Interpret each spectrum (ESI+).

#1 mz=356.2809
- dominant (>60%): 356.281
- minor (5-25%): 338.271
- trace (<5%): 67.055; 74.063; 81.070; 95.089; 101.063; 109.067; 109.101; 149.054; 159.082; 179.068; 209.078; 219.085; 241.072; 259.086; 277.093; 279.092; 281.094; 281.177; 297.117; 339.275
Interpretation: Ion formula probably C20H38NO4+. tR 240 s.

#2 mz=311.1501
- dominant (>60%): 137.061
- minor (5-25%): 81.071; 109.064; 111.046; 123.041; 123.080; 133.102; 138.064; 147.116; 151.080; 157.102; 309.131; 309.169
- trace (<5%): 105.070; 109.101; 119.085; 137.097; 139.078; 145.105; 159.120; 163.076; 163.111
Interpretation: Ion formula probably C14H24NaO6+. This scan alone may not settle the call. tR 317 s.
Assigned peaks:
m/z 81.071 C6H9+
m/z 105.070 C8H9+
m/z 109.064 C5H10NaO+
m/z 109.101 C8H13+
m/z 111.046 C6H7O2+
m/z 133.102 C10H13+
m/z 137.097 C9H13O+
m/z 157.102 C12H13+
m/z 163.076 C10H11O2+
m/z 163.111 C9H16NaO+

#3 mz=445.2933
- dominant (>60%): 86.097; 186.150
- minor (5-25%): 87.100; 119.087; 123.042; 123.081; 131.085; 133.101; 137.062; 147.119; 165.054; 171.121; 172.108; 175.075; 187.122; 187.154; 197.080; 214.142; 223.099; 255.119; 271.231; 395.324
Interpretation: Likely formula C22H40N2O7 ([M+H]+, ion C22H41N2O7+). Class: Peptidomimetics. This scan alone may not settle the call. tR 335 s.
Assigned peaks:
m/z 86.097 C5H12N+
m/z 119.087 C9H11+
m/z 123.081 C8H11O+
m/z 131.085 C10H11+
m/z 133.101 C10H13+
m/z 147.119 C11H15+
m/z 175.075 C11H11O2+
m/z 186.150 C10H20NO2+
m/z 223.099 C12H15O4+
m/z 255.119 C8H19N2O7+

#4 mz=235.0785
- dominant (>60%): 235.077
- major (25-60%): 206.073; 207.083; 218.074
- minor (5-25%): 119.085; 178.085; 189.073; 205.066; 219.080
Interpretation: Likely formula C16H10O2 ([M+H]+, ion C16H11O2+). This scan alone may not settle the call. tR 361 s.
Assigned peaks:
m/z 205.066 C15H9O+
m/z 207.083 C15H11O+
m/z 235.077 C16H11O2+ (precursor)
Chance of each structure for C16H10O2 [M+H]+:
benzo[a]oxanthrene, c1ccc2c(c1)Oc1ccc3ccccc3c1O2: 0.32
benzo[b]oxanthrene, c1ccc2c(c1)Oc1cc3ccccc3cc1O2: 0.11
c1ccc2c(c1)Oc1cccc3cccc(c13)O2: 0.05
not listed: 0.52

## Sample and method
Source: Ceratotherium simum simum
Acquired on: maXis
Study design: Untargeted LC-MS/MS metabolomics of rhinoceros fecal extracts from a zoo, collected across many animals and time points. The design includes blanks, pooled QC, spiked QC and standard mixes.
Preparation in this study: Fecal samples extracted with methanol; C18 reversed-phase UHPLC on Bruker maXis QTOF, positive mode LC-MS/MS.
Sample metadata: material: feces; extract: methanol; method: C18 UHPLC, Bruker maXis QTOF, positive mode
Data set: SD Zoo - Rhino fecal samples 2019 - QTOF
Tags: rhino, transition, fecal metabolome
